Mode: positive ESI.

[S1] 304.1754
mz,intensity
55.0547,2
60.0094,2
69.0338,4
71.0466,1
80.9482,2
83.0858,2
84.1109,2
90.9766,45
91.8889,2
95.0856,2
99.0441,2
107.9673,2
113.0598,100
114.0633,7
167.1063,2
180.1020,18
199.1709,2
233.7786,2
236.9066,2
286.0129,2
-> [M+NH4]+ of C14H22O6; best candidate, uncertain: C=C(C)C(=O)OCCOCCOCCOC(=O)C(=C)C. Likely class: Carboxylic acids and derivatives. (p = 0.50). RT = 4.3 min.
Possible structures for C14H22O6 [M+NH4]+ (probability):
  0.50 C=C(C)C(=O)OCCOCCOCCOC(=O)C(=C)C
  0.03 C=C(C)C(=O)OC(C)OC(C)OC(C)OC(=O)C(=C)C
  0.47 something else
Fragment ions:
  113.0598: C6H9O2+

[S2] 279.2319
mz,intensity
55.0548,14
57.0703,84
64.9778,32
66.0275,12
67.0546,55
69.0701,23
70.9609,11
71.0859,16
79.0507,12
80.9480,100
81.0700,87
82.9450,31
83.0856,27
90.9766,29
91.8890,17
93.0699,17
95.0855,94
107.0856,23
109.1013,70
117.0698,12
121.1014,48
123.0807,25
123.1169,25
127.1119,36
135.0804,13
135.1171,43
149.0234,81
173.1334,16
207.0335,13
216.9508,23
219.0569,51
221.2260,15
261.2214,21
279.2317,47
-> The ion is C18H31O2+. Likely class: Fatty Acyls. (p = 1.00). RT = 4.6 min.
Fragment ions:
  279.2317: precursor
  261.2214: C18H29O+
  221.2260: C16H29+
  135.1171: C10H15+
  135.0804: C9H11O+
  127.1119: C8H15O+
  123.1169: C9H15+
  123.0807: C8H11O+
  121.1014: C9H13+
  117.0698: C9H9+
  109.1013: C8H13+
  107.0856: C8H11+
  95.0855: C7H11+
  93.0699: C7H9+
  83.0856: C6H11+
  81.0700: C6H9+
  71.0859: C5H11+
  69.0701: C5H9+
  67.0546: C5H7+
  57.0703: C4H9+
  55.0548: C4H7+

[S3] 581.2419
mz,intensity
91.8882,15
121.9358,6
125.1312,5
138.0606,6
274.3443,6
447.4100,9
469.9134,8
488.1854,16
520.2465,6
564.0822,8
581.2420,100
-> Best ion formula, uncertain: C33H35FN2NaO5+. RT = 4.8 min

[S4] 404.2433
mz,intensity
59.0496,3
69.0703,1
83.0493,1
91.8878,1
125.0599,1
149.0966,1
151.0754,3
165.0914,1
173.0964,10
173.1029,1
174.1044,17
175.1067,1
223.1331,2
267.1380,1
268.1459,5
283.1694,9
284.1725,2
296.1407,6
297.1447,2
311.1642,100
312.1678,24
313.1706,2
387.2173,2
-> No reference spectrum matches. Candidate ion formulas, none certain: C23H34NO5+ (score 0.78, explains 69%). If C23H34NO5+: fragments: 311.1642 C20H23O3+, 283.1694 C19H23O2+, 173.0964 C12H13O+. RT = 4.9 min

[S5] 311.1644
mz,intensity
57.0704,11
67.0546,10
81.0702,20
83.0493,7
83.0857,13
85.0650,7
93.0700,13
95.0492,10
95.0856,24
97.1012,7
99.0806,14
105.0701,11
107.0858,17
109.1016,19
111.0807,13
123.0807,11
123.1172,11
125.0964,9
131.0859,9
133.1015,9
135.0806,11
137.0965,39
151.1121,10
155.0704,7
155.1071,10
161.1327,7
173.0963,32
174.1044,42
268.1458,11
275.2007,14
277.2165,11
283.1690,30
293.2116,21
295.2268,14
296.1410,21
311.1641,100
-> Best ion formula, uncertain: C20H23O3+. (p = 0.87). RT = 4.9 min.
Fragment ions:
  311.1641: precursor
  296.1410: C19H20O3+•
  283.1690: C19H23O2+
  268.1458: C18H20O2+•
  174.1044: C12H14O+•
  173.0963: C12H13O+
  161.1327: C12H17+
  155.1071: C9H15O2+
  155.0704: C8H11O3+
  151.1121: C10H15O+
  137.0965: C9H13O+
  135.0806: C9H11O+
  133.1015: C10H13+
  131.0859: C10H11+
  125.0964: C8H13O+
  123.1172: C9H15+
  123.0807: C8H11O+
  111.0807: C7H11O+
  109.1016: C8H13+
  107.0858: C8H11+
  105.0701: C8H9+
  99.0806: C6H11O+
  97.1012: C7H13+
  95.0856: C7H11+
  95.0492: C6H7O+
  93.0700: C7H9+
  85.0650: C5H9O+
  83.0857: C6H11+
  83.0493: C5H7O+
  81.0702: C6H9+
  67.0546: C5H7+
  57.0704: C4H9+

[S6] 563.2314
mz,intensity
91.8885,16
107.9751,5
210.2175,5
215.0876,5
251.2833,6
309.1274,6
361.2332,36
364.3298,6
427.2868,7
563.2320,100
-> Likely atorvastatin lactone, CC(C)c1c(C(=O)Nc2ccccc2)c(-c2ccccc2)c(-c2ccc(F)cc2)n1CCC1CC(O)CC(=O)O1 (C33H33FN2O4, [M+Na]+). Likely class: Pyrroles. This ion alone may not settle the call. (p = 0.71). RT = 5.1 min.
Fragment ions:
  563.2320: precursor
  361.2332: C26H30F+
  215.0876: C14H12FO+

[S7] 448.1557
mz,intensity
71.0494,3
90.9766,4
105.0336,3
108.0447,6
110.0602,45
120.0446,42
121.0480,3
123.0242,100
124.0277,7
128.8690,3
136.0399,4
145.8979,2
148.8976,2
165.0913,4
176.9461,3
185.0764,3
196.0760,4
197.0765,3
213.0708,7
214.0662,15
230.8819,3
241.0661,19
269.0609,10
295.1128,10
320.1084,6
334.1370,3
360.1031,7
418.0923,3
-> Best ion formula, uncertain: C26H23FNO5+. (p = 0.72). RT = 5.1 min.
Fragment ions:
  320.1084: C20H15FNO2+
  241.0661: C15H10FO2+
  196.0760: C13H10NO+
  123.0242: C7H4FO+
  120.0446: C7H6NO+
  110.0602: C6H8NO+

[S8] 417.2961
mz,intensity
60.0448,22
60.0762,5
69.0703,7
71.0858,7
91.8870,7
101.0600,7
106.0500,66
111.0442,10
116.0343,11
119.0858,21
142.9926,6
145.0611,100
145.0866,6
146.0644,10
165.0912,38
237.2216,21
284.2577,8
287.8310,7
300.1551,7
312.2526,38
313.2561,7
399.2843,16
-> C21H41N2O6+; most likely C21H40N2O6 as [M+H]+. No structure assigned. Likely class: Carboxylic acids and derivatives. (p = 0.90). RT = 5.2 min.
Possible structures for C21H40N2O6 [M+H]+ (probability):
  0.14 CCCCCCCCCCCCCC(O)CC(=O)NCC(=O)NC(CO)C(=O)O (in silico)
  0.06 CC(C)CCCCCCCCCCC(O)CC(=O)NCC(=O)NC(CO)C(=O)O (in silico)
  0.80 something else
Fragment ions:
  237.2216: C16H29O+
  165.0912: C10H13O2+
  145.0866: C7H13O3+
  145.0611: C5H9N2O3+
  119.0858: C9H11+
  116.0343: C4H6NO3+
  111.0442: C6H7O2+
  106.0500: C3H8NO3+
  101.0600: C5H9O2+
  71.0858: C5H11+
  69.0703: C5H9+
  60.0448: C2H6NO+

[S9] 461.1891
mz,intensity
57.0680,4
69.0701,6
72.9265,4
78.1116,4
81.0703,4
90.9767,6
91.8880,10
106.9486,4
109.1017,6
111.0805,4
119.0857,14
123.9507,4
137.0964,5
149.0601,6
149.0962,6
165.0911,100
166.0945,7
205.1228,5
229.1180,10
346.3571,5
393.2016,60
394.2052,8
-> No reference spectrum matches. Candidate ion formulas, none certain: C21H30N2NaO8+ (score 0.16, explains 73%). Small ions: 165.0911 C10H13O2+, 149.0962 C10H13O+, 119.0857 C9H11+, 109.1017 C8H13+, 69.0701 C5H9+. RT = 5.3 min

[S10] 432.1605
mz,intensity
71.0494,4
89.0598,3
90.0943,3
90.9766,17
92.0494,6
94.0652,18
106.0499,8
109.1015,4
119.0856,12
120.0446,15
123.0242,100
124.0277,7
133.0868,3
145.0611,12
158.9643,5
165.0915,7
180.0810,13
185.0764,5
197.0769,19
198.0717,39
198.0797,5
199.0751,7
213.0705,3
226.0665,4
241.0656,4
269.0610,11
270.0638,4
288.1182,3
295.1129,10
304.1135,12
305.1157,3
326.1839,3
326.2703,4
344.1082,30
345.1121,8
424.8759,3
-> Best ion formula, uncertain: C26H23FNO4+. (p = 0.67). RT = 5.3 min.
Possible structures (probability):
  0.24 CC(C)C(=O)C1(C(=O)Nc2ccccc2)OC1(C(=O)c1ccc(F)cc1)c1ccccc1 as [M+H]+
  0.04 CC(C)C1(O)OC(O)(c2ccc(F)cc2)C2(c3ccccc3)OC12C(=O)Nc1ccccc1 as [M+H-H2O]+
  0.72 something else
Fragment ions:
  304.1135: C20H15FNO+
  226.0665: C14H9FNO+
  198.0717: C13H9FN+
  197.0769: C14H10F+
  185.0764: C13H10F+
  180.0810: C13H10N+
  123.0242: C7H4FO+
  120.0446: C7H6NO+
  119.0856: C9H11+
  106.0499: C3H8NO3+
  94.0652: C6H8N+
  92.0494: C6H6N+

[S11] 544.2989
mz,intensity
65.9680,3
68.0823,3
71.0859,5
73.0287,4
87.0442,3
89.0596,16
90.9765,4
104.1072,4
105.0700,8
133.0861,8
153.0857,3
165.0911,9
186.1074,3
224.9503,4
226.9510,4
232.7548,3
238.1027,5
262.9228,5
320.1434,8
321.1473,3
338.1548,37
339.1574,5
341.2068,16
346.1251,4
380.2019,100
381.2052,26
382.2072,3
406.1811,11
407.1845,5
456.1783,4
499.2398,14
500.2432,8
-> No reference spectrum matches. No confident formula. Small ions: 133.0861 C6H13O3+, 105.0700 C8H9+, 89.0596 C4H9O2+, 71.0859 C5H11+. Often a marker: 89.0596 (polyethylene glycol unit); isomers are possible. RT = 5.4 min

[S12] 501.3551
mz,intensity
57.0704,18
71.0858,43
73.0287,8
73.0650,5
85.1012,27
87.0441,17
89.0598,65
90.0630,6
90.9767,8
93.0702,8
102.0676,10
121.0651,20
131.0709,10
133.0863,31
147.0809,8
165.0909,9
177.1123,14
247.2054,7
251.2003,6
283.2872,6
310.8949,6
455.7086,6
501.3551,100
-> C29H50NaO5+; most likely C29H50O5 as [M+Na]+. No structure assigned. Likely class: Prenol lipids. This ion alone may not settle the call. (p = 0.80). RT = 5.6 min.
Fragment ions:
  501.3551: precursor
  251.2003: C16H27O2+
  247.2054: C17H27O+
  165.0909: C10H13O2+
  147.0809: C10H11O+
  131.0709: C6H11O3+
  121.0651: C8H9O+
  93.0702: C7H9+
  87.0441: C4H7O2+
  85.1012: C6H13+
  73.0650: C4H9O+
  73.0287: C3H5O2+
  71.0858: C5H11+
  57.0704: C4H9+

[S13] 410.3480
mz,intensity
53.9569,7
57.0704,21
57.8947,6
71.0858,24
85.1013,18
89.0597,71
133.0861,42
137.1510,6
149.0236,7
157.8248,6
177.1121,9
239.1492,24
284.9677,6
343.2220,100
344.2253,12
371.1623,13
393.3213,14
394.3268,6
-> The ion is C21H48NO6+. Likely class: Organooxygen compounds. (p = 1.00). RT = 5.7 min.
Fragment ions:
  393.3213: C21H45O6+
  239.1492: C10H23O6+
  85.1013: C6H13+
  71.0858: C5H11+
  57.0704: C4H9+

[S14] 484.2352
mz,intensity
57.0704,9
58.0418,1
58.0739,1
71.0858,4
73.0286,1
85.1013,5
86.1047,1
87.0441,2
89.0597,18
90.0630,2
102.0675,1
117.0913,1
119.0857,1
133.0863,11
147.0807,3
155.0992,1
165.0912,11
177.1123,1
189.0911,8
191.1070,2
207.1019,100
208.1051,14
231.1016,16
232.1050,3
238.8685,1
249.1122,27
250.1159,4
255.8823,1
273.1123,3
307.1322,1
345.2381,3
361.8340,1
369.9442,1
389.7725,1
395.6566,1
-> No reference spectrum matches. No confident formula. Small ions: 165.0912 C10H13O2+, 133.0863 C6H13O3+, 89.0597 C4H9O2+, 85.1013 C6H13+, 57.0704 C4H9+. Often a marker: 89.0597 (polyethylene glycol unit); isomers are possible. RT = 5.9 min

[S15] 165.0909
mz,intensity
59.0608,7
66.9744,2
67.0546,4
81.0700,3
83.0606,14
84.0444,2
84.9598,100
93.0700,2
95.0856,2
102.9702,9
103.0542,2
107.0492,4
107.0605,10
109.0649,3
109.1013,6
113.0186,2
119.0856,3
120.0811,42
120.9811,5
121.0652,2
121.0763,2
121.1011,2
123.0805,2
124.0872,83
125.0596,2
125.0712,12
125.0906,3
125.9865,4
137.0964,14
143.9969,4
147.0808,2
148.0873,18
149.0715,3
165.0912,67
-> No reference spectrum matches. No confident formula. Precursor loses CO to 137.0964. Small ions: 148.0873 C8H10N3+, 137.0964 C9H13O+, 125.0712 C6H9N2O+, 124.0872 C6H10N3+, 120.0811 C8H10N+, 109.1013 C8H13+, 107.0605 C6H7N2+, 59.0608 C2H7N2+. Often a marker: 120.0811 (phenylalanine immonium); isomers are possible. RT = 5.9 min

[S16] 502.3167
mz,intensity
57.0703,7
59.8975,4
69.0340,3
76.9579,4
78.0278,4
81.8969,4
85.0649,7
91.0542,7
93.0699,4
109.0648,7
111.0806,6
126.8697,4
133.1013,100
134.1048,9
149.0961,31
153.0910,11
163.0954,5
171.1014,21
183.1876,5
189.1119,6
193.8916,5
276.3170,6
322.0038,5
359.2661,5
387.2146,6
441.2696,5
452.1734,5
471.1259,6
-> Likely CCCc1ccc(C2OC(C(O)CO)C3OC(c4ccc(CCC)cc4)OC(CCC)C3O2)cc1 (C29H40O6, [M+NH4]+). Likely class: Benzene and substituted derivatives. (p = 0.77). RT = 6.3 min.
Possible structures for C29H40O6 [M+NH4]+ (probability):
  0.77 CCCc1ccc(C2OC(C(O)CO)C3OC(c4ccc(CCC)cc4)OC(CCC)C3O2)cc1
  0.23 something else
Fragment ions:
  189.1119: C9H17O4+
  171.1014: C9H15O3+
  153.0910: C9H13O2+
  149.0961: C10H13O+
  133.1013: C10H13+
  111.0806: C7H11O+
  109.0648: C7H9O+
  93.0699: C7H9+
  91.0542: C7H7+ benzyl/tropylium
  85.0649: C5H9O+
  57.0703: C4H9+
